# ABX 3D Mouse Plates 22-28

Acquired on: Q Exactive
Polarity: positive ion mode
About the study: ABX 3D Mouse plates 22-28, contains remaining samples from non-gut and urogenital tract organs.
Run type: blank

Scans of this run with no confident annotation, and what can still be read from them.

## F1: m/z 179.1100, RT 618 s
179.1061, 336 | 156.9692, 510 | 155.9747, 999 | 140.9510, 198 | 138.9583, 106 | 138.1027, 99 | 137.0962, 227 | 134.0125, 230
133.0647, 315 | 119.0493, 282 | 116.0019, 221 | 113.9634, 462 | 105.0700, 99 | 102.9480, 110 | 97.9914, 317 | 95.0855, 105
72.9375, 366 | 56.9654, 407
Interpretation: No confident match or formula.

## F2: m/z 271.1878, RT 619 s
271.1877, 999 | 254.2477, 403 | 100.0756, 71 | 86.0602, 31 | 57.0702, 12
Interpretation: Unknown.

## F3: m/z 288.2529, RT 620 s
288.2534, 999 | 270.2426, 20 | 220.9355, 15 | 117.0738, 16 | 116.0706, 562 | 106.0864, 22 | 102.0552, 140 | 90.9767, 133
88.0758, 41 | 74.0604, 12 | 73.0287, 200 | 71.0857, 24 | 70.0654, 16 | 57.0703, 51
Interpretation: Likely 2-(dodecylamino)-3-hydroxybutanoic acid, CCCCCCCCCCCCNC(C(=O)O)C(C)O or a close isomer (C16H33NO3, [M+H]+).
Chance of each structure for C16H33NO3 [M+H]+: 2-(dodecylamino)-3-hydroxybutanoic acid, CCCCCCCCCCCCNC(C(=O)O)C(C)O, p=34% | 3-[2-hydroxydodecyl(methyl)amino]propanoic acid, CCCCCCCCCCC(O)CN(C)CCC(=O)O, p=6% | not listed, p=60%
Assigned peaks: 57.0703 C4H9+ | 71.0857 C5H11+ | 73.0287 C3H5O2+ | 88.0758 C4H10NO+ | 102.0552 C4H8NO2+ (loss of C12H26O) | 116.0706 C5H10NO2+ (loss of C11H24O) | 288.2534 precursor

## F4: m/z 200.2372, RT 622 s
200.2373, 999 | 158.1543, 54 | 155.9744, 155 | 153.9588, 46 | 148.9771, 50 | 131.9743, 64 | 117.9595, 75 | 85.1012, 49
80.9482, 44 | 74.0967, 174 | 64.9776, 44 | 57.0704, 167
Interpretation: Composition C13H30N+; not identified further.

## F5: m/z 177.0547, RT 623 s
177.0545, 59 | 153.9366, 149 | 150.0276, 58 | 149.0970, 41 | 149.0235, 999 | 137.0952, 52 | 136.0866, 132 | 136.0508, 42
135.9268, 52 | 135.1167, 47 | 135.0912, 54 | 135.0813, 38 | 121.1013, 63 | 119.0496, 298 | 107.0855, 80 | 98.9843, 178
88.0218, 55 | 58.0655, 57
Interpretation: Ion formula probably C10H9O3+. The call may need more than this one scan.
Chance of each structure for C10H10O4 [M+H-H2O]+: Monoethyl phthalate, CCOC(=O)c1ccccc1C(=O)O, p=32% | not listed, p=68%
Assigned peaks: 119.0496 C8H7O+ (loss of C2H2O2) | 149.0235 C8H5O3+ (loss of C2H4) | 177.0545 precursor

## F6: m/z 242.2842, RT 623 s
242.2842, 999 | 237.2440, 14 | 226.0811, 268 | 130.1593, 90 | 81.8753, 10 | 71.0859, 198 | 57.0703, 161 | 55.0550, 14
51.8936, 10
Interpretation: Composition C16H36N+; not identified further.
Assigned peaks: 55.0550 C4H7+ (loss of C12H29N) | 57.0703 C4H9+ (loss of C12H27N) | 71.0859 C5H11+ (loss of C11H25N) | 130.1593 C8H20N+ (loss of C8H16) | 242.2842 precursor

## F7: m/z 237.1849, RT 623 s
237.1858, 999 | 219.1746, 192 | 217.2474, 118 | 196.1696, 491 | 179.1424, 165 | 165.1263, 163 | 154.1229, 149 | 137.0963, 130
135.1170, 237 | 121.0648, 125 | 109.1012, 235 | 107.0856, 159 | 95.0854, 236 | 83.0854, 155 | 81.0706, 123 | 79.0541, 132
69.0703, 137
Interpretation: C15H25O2+; most likely C15H24O2 as [M+H]+. No structure assigned. Likely class: Prenol lipids.
Chance of each structure for C15H24O2 [M+H]+: 3,5-Di-tert-butyl-4-hydroxybenzyl alcohol, CC(C)(C)c1cc(CO)cc(C(C)(C)C)c1O, p=34% | Geranyl tiglate, CC=C(C)C(=O)OCC=C(C)CCC=C(C)C, p=6% | not listed, p=60%
Assigned peaks: 69.0703 C5H9+ (loss of C10H16O2) | 79.0541 C6H7+ (loss of C9H18O2) | 81.0706 C6H9+ (loss of C9H16O2) | 83.0854 C6H11+ (loss of C9H14O2) | 95.0854 C7H11+ (loss of C8H14O2) | 107.0856 C8H11+ (loss of C7H14O2) | 109.1012 C8H13+ (loss of C7H12O2) | 121.0648 C8H9O+ (loss of C7H16O) | 135.1170 C10H15+ (loss of C5H10O2) | 137.0963 C9H13O+ (loss of C6H12O) | 179.1424 C12H19O+ (loss of C3H6O) | 219.1746 C15H23O+ (loss of H2O) | 237.1858 precursor

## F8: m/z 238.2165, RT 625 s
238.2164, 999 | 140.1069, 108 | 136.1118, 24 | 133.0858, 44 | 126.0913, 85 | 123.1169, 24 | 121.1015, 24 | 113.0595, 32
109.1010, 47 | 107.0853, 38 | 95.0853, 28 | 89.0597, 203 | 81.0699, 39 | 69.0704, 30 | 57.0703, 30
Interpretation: Ion formula probably C15H28NO+.
Chance of each structure for C15H27NO [M+H]+: C=C(C)C(O)CCC(C)(N)C1CC=C(C)CC1, p=5% | 5,6-ditert-butyl-1-methyl-3,4-dihydro-2H-azepin-7-one, CN1CCCC(C(C)(C)C)=C(C(C)(C)C)C1=O, p=4% | N-cyclopropyldodec-2-enamide, CCCCCCCCCC=CC(=O)NC1CC1, p=4% | not listed, p=87%
Assigned peaks: 57.0703 C4H9+ (loss of C11H19NO) | 69.0704 C5H9+ (loss of C10H19NO) | 81.0699 C6H9+ (loss of C9H19NO) | 95.0853 C7H11+ (loss of C8H17NO) | 107.0853 C8H11+ (loss of C7H17NO) | 109.1010 C8H13+ (loss of C7H15NO) | 121.1015 C9H13+ (loss of C6H15NO) | 123.1169 C9H15+ (loss of C6H13NO) | 126.0913 C7H12NO+ (loss of C8H16) | 136.1118 C9H14N+ (loss of C6H14O) | 140.1069 C8H14NO+ (loss of C7H14) | 238.2164 precursor

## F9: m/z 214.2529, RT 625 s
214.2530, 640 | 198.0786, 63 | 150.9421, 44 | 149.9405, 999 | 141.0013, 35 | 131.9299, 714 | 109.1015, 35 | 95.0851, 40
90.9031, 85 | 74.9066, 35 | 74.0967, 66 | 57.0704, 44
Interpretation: Ion formula probably C14H32N+. Some main peaks are unassigned, so the spectrum may be mixed.

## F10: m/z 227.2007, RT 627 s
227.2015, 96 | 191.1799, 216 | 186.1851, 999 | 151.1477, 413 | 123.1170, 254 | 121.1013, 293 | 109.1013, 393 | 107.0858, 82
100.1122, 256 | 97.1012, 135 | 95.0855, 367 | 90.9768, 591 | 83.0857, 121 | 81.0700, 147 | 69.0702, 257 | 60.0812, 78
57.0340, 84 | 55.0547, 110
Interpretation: C14H27O2+; most likely C14H26O2 as [M+H]+. No structure assigned.
Assigned peaks: 55.0547 C4H7+ (loss of C10H20O2) | 57.0340 C3H5O+ (loss of C11H22O) | 69.0702 C5H9+ (loss of C9H18O2) | 81.0700 C6H9+ (loss of C8H18O2) | 83.0857 C6H11+ (loss of C8H16O2) | 95.0855 C7H11+ (loss of C7H16O2) | 97.1012 C7H13+ (loss of C7H14O2) | 107.0858 C8H11+ (loss of C6H16O2) | 109.1013 C8H13+ (loss of C6H14O2) | 121.1013 C9H13+ (loss of C5H14O2) | 123.1170 C9H15+ (loss of C5H12O2) | 151.1477 C11H19+ (loss of C3H8O2) | 191.1799 C14H23+ (loss of 2 H2O) | 227.2015 precursor

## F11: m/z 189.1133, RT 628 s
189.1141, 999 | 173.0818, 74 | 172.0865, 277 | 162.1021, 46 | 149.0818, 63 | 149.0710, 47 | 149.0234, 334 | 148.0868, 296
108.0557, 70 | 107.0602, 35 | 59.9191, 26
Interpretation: Composition C10H13N4+; not identified further.
Assigned peaks: 107.0602 C6H7N2+ (loss of C4H6N2) | 108.0557 C5H6N3+ (loss of C5H7N) | 148.0868 C8H10N3+ (loss of C2H3N) | 149.0818 C7H9N4+ (loss of C3H4) | 162.1021 C9H12N3+ (loss of HCN) | 172.0865 C10H10N3+ (loss of NH3) | 173.0818 C9H9N4+ (loss of CH4) | 189.1141 precursor

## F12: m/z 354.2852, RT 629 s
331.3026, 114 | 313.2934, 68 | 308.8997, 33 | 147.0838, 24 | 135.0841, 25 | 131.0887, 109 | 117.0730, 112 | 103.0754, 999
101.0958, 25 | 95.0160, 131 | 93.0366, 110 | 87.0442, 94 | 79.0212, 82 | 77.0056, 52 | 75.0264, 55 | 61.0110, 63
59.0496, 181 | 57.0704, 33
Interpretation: Ion formula probably C17H40NO6+.
Assigned peaks: 59.0496 C3H7O+ | 87.0442 C4H7O2+ | 103.0754 C5H11O2+

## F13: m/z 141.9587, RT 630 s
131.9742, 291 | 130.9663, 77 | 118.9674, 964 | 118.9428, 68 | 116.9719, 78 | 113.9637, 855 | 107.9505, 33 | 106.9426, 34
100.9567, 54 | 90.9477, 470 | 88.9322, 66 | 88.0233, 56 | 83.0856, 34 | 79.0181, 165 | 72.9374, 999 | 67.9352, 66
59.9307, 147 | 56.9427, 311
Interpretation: Reads as inorganic or metal-containing ion.

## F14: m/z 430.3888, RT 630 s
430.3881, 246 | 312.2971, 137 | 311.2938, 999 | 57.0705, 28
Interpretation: Ion formula probably C25H52NO4+.
Chance of each structure for C25H52NO4 [M]+: bis(2-hydroxyethyl)-methyl-(2-octadecanoyloxyethyl)azanium, CCCCCCCCCCCCCCCCCC(=O)OCC[N+](C)(CCO)CCO, p=27% | not listed, p=73%
Assigned peaks: 311.2938 C20H39O2+ (loss of C5H13NO2) | 430.3881 precursor

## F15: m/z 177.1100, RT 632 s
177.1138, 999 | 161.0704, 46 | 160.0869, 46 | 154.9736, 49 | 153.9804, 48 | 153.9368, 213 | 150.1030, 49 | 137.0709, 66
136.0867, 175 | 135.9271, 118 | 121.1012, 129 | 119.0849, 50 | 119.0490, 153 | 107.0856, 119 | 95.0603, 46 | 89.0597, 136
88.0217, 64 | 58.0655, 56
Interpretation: Possibly a dimer of the ion at 89.0597.

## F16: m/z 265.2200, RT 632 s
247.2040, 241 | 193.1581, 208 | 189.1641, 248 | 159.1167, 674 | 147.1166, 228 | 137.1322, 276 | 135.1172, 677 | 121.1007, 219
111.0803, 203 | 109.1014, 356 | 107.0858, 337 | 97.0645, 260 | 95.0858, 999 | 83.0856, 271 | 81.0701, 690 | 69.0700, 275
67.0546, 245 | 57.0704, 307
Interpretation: No confident match or formula.

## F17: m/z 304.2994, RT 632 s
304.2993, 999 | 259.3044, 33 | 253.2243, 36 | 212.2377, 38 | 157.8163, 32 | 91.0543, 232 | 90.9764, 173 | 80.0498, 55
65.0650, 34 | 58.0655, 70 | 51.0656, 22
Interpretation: C21H38N+; most likely C21H38N as [M]+. No structure assigned. Likely class: Benzene and substituted derivatives.
Chance of each structure for C21H38N [M]+: Benzododecinium, CCCCCCCCCCCC[N+](C)(C)Cc1ccccc1, p=30% | not listed, p=70%
Assigned peaks: 58.0655 C3H8N+ | 80.0498 C5H6N+ | 91.0543 C7H7+ | 212.2377 C14H30N+ (loss of C7H8) | 304.2993 precursor

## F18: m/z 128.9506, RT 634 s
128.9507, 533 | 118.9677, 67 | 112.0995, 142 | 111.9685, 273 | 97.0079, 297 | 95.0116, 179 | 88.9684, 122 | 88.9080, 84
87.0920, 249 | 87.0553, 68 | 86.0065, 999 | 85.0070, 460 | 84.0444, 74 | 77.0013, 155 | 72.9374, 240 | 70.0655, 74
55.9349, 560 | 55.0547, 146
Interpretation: Reads as inorganic or metal-containing ion. A better scan would help confirm this.

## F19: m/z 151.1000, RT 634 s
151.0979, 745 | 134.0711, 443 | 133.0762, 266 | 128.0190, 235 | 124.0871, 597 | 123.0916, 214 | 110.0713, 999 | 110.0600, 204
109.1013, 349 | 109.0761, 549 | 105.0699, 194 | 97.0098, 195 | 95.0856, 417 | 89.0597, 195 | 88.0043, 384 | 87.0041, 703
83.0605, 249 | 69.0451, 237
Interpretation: Composition C7H11N4+; not identified further.

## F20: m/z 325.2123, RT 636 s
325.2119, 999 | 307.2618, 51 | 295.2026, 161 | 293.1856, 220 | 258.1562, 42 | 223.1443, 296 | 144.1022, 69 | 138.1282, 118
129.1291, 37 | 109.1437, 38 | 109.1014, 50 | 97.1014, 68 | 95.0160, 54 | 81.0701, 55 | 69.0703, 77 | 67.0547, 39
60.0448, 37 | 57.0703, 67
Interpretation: Precursor loses CH2O to 295.2026, CH4O to 293.1856. Tentative formulas, best first: C17H29N2O4+ 0.58. Assuming C17H29N2O4+: main product ions: 295.2026 C16H27N2O3+, 293.1856 C16H25N2O3+, 223.1443 C12H19N2O2+, 144.1022 C7H14NO2+, 138.1282 C9H16N+, 109.1014 C8H13+, 97.1014 C7H13+, 81.0701 C6H9+, 69.0703 C5H9+, 67.0547 C5H7+, 60.0448 C2H6NO+, 57.0703 C4H9+.

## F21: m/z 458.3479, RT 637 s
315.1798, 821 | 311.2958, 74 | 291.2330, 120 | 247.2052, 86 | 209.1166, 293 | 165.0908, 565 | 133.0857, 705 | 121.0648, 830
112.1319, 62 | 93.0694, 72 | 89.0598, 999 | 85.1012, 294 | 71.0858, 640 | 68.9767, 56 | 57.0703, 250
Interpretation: Tentatively CCCCCCCCCc1ccc(OCCOCCOCCOCCOCCO)cc1 or a related isomer (C25H44O6, [M+NH4]+). Likely class: Benzene and substituted derivatives.
Chance of each structure for C25H44O6 [M+NH4]+: CCCCCCCCCc1ccc(OCCOCCOCCOCCOCCO)cc1, p=17% | CCCCCCC(C)(C)c1ccc(OCCOCCOCCOCCOCCO)cc1, p=13% | not listed, p=70%
Assigned peaks: 57.0703 C4H9+ | 71.0858 C5H11+ | 85.1012 C6H13+ | 93.0694 C7H9+ | 121.0648 C8H9O+ | 165.0908 C10H13O2+ | 209.1166 C12H17O3+ | 247.2052 C17H27O+ | 311.2958 C20H39O2+ (loss of C5H9NO4) | 315.1798 C16H27O6+ (loss of C9H21N)

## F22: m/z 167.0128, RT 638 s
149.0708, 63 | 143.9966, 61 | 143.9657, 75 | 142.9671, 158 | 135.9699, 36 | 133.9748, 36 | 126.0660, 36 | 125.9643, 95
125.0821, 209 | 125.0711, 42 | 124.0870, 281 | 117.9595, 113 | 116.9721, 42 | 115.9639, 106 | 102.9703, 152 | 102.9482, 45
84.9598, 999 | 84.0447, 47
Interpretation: Reads as inorganic or metal-containing ion.

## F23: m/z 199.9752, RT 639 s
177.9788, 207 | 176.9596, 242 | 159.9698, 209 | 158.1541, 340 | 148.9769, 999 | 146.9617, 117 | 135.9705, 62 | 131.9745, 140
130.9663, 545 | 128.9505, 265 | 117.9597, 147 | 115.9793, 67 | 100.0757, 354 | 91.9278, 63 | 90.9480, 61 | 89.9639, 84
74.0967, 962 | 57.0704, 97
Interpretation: Reads as inorganic or metal-containing ion.

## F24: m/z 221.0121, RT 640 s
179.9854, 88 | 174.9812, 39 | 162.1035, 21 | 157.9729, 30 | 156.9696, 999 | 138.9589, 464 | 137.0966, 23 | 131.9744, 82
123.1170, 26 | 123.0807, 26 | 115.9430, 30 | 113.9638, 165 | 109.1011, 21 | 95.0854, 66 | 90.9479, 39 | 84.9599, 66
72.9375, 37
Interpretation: Reads as inorganic or metal-containing ion.

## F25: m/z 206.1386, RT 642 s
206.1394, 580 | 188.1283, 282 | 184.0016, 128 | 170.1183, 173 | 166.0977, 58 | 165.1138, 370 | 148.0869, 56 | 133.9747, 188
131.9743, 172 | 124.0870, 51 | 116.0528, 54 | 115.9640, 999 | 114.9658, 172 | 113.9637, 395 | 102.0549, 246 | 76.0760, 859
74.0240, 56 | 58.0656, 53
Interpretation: Composition C9H20NO4+; not identified further. Some main peaks are unassigned, so the spectrum may be mixed.
